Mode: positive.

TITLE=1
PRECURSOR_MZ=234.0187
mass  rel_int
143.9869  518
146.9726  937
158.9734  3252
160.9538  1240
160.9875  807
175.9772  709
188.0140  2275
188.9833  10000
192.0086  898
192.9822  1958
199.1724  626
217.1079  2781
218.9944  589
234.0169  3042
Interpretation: Likely inorganic or metal-containing ion. RT 1231 s.

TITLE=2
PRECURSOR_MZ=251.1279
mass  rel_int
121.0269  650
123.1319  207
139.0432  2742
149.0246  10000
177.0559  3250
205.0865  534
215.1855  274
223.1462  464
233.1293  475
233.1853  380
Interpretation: Ion C14H19O4+, likely [M+H]+ of C14H18O4; structure open. Likely class: Benzene and substituted derivatives. A better scan would help confirm this. RT 1236 s.
Assigned peaks: m/z 149.0246 C8H5O3+; m/z 177.0559 C10H9O3+; m/z 205.0865 C12H13O3+

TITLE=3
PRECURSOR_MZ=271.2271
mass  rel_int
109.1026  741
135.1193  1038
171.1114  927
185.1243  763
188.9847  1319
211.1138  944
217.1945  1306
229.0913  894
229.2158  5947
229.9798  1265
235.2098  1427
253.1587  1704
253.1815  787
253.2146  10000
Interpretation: Ion C16H31O3+, likely [M+H]+ of C16H30O3; structure open. RT 1242 s.

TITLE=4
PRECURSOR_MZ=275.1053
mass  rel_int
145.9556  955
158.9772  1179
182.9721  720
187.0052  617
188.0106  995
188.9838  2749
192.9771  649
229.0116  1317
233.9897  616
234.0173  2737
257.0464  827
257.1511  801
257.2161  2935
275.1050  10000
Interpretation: Tentative composition C17H16NaO2+. This ion alone may not settle the call. RT 1246 s.

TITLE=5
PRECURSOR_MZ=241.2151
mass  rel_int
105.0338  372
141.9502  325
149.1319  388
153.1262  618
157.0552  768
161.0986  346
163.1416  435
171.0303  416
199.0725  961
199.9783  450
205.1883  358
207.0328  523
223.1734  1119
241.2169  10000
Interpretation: Tentative composition C15H29O2+. A better scan would help confirm this. RT 1255 s.

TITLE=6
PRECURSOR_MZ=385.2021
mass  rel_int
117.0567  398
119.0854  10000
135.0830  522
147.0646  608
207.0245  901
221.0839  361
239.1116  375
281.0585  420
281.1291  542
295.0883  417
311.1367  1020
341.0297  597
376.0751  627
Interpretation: Tentative composition C23H29O5+. This ion alone may not settle the call. RT 1256 s.
Assigned peaks: m/z 119.0854 C9H11+; m/z 147.0646 C6H11O4+

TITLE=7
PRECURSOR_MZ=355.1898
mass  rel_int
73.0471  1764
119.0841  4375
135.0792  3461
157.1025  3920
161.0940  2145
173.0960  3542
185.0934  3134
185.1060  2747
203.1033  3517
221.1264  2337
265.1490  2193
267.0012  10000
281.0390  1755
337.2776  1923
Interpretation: Tentative composition C22H27O4+. A better scan would help confirm this. RT 1257 s.

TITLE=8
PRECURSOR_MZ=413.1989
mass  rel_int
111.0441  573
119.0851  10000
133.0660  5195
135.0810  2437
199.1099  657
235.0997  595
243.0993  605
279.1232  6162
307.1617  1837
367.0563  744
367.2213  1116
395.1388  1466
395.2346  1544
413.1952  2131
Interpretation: Ion C24H29O6+, likely [M+H]+ of C24H28O6; structure open. A better scan would help confirm this. RT 1262 s.
Assigned peaks: m/z 111.0441 C6H7O2+; m/z 119.0851 C9H11+; m/z 133.0660 C9H9O+; m/z 135.0810 C9H11O+; m/z 279.1232 C15H19O5+; m/z 413.1952 precursor

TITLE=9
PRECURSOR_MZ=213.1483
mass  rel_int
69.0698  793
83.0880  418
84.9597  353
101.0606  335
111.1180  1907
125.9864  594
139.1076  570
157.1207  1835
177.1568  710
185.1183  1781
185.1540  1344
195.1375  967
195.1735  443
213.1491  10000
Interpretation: The ion is C12H21O3+. A better scan would help confirm this. RT 1270 s.
Assigned peaks: m/z 69.0698 C5H9+; m/z 101.0606 C5H9O2+; m/z 111.1180 C8H15+; m/z 185.1183 C10H17O3+; m/z 185.1540 C11H21O2+; m/z 195.1375 C12H19O2+; m/z 213.1491 precursor

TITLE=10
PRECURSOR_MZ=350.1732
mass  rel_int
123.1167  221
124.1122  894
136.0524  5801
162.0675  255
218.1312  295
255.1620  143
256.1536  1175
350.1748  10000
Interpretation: Small ions: 124.1122 C8H14N+. Ranked ion formulas (unconfirmed): C15H29NO6P+ (score 0.13, explains 90%). RT 1287 s.

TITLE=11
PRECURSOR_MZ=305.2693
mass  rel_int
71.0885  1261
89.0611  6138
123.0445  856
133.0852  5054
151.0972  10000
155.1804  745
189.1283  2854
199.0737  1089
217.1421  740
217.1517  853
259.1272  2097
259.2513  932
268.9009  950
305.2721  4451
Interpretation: Ion C17H37O4+, likely [M+H]+ of C17H36O4; structure open. Likely class: Organooxygen compounds. A better scan would help confirm this. RT 1295 s.
Chance of each structure for C17H36O4 [M+H]+: 2-[2-(2-undecoxyethoxy)ethoxy]ethanol, CCCCCCCCCCCOCCOCCOCCO: 0.39; 2-[2-[2-(8-methyldecoxy)ethoxy]ethoxy]ethanol, CCC(C)CCCCCCCOCCOCCOCCO: 0.04; none of these: 0.57
Assigned peaks: m/z 151.0972 C6H15O4+; m/z 155.1804 C11H23+; m/z 305.2721 precursor

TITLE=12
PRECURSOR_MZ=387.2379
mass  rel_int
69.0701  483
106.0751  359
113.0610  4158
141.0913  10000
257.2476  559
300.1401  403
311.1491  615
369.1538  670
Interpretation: Tentative composition C20H35O7+. This ion alone may not settle the call. RT 1299 s.
Assigned peaks: m/z 69.0701 C5H9+; m/z 113.0610 C6H9O2+; m/z 141.0913 C8H13O2+; m/z 257.2476 C16H33O2+

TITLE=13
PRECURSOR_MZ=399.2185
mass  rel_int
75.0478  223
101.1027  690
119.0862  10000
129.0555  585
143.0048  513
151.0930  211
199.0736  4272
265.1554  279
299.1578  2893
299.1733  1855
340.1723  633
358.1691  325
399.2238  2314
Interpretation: Tentative composition C24H31O5+. This ion alone may not settle the call. RT 1302 s.
Assigned peaks: m/z 119.0862 C9H11+; m/z 129.0555 C6H9O3+

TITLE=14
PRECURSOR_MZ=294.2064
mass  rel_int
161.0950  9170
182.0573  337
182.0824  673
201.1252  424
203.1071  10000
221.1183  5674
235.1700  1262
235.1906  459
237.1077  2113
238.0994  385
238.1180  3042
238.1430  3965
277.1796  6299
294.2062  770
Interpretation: The ion is C17H28NO3+. A better scan would help confirm this. RT 1308 s.

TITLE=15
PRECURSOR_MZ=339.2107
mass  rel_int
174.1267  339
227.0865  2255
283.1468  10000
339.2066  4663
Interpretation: Neutral losses: C4H8 to 283.1468. Ranked ion formulas (unconfirmed): C26H27+ (score 0.81, explains 77%); C18H31N2O2S+ (score 0.17, explains 77%). Assuming C26H27+: peaks explained: 283.1468 C22H19+, 227.0865 C18H11+. RT 1317 s.

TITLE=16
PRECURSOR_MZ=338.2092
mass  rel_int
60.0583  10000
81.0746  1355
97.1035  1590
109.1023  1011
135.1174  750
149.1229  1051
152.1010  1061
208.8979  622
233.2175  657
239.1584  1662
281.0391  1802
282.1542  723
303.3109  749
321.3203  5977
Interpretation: Tentative composition C17H28N3O4+. This spectrum alone may not be enough to confirm it. RT 1325 s.

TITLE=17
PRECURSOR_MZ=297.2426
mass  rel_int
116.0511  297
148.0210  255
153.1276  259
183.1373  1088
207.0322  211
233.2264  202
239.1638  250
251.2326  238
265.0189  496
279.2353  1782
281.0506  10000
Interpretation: Tentative composition C18H33O3+. This ion alone may not settle the call. Much of the strong signal is not assigned to this ion. RT 1328 s.

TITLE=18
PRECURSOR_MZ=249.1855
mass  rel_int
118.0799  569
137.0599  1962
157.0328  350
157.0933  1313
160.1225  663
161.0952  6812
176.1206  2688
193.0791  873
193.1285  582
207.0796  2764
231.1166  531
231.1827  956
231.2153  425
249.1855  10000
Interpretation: Ion C16H25O2+, likely [M+H]+ of C16H24O2; structure open. RT 1343 s.

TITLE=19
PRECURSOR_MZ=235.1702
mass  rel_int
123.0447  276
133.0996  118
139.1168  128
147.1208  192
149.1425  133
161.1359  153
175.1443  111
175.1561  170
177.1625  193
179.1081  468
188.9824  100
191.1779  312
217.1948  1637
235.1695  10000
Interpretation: Ion C15H23O2+, likely [M+H]+ of C15H22O2; structure open. RT 1348 s.

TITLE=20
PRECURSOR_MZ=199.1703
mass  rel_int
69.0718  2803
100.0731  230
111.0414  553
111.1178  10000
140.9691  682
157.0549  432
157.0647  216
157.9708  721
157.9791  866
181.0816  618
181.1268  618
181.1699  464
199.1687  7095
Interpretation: Tentative composition C12H23O2+. This ion alone may not settle the call. RT 1351 s.
Assigned peaks: m/z 111.1178 C8H15+; m/z 199.1687 precursor

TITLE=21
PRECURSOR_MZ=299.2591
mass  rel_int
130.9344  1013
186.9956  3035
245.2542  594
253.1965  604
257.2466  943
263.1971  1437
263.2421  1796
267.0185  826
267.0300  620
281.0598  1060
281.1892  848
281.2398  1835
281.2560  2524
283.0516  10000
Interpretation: The ion is C18H35O3+. A better scan would help confirm this. Much of the strong signal is not assigned to this ion. RT 1362 s.

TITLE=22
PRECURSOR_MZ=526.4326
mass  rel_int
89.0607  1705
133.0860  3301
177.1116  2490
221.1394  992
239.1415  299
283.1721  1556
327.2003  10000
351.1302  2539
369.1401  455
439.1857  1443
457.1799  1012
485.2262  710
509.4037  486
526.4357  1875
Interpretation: Ion C27H60NO8+, likely [M+NH4]+ of C27H56O8; structure open. Likely class: Organooxygen compounds. RT 1364 s.
Assigned peaks: m/z 327.2003 C14H31O8+; m/z 509.4037 C27H57O8+; m/z 526.4357 precursor

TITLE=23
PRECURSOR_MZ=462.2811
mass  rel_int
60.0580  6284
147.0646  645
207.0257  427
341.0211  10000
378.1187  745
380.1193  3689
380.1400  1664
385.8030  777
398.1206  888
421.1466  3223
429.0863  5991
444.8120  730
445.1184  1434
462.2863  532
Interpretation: Likely siloxane background ion. RT 1398 s.

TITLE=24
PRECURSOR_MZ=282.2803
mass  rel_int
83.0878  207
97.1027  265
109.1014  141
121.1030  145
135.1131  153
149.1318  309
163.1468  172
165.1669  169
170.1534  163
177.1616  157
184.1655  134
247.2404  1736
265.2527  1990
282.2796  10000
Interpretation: The ion is C18H36NO+. A better scan would help confirm this. RT 1413 s.
Assigned peaks: m/z 109.1014 C8H13+; m/z 149.1318 C11H17+; m/z 170.1534 C10H20NO+; m/z 265.2527 C18H33O+; m/z 282.2796 precursor

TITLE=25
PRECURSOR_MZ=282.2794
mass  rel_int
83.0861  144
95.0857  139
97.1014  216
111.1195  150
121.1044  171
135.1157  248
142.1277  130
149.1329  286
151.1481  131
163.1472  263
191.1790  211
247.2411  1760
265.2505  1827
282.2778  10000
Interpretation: The ion is C18H36NO+. A better scan would help confirm this. RT 1416 s.

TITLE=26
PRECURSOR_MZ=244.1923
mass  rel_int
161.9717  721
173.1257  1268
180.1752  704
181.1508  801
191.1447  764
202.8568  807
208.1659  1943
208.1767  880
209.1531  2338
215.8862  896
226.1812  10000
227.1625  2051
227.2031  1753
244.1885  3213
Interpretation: Ion C13H26NO3+, likely [M+H]+ of C13H25NO3; structure open. RT 1466 s.
Assigned peaks: m/z 180.1752 C12H22N+; m/z 191.1447 C13H19O+; m/z 209.1531 C13H21O2+; m/z 226.1812 C13H24NO2+; m/z 244.1885 precursor

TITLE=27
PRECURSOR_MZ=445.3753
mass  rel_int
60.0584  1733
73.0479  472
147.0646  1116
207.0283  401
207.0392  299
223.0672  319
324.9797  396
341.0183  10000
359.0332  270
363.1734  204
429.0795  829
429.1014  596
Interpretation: Likely siloxane background ion. A better scan would help confirm this. RT 1467 s.

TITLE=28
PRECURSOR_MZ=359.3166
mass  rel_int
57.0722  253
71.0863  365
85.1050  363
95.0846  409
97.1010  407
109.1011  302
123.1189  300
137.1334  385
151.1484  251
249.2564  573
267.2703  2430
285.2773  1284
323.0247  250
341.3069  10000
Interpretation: Probably MG 18:0, C21H42O4, as [M+H]+. RT 1475 s.
Assigned peaks: m/z 95.0846 C7H11+; m/z 97.1010 C7H13+; m/z 249.2564 C18H33+; m/z 267.2703 C18H35O+; m/z 341.3069 C21H41O3+

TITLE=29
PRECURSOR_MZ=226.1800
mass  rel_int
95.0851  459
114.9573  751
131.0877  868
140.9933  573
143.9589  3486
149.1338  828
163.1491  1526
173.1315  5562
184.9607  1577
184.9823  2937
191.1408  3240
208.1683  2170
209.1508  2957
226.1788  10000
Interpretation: The ion is C13H24NO2+. A better scan would help confirm this. RT 1478 s.

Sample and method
Organism: Aspergillus sydowii
MS platform: TripleTOF 5600
Sample metadata: treatment: 5.13 M NaCl; material: culture supernatant; time: 4 days; strain: EXF-12860; method: TripleTOF 5600+ positive, Phenyl-Hexyl nanoLC
Title: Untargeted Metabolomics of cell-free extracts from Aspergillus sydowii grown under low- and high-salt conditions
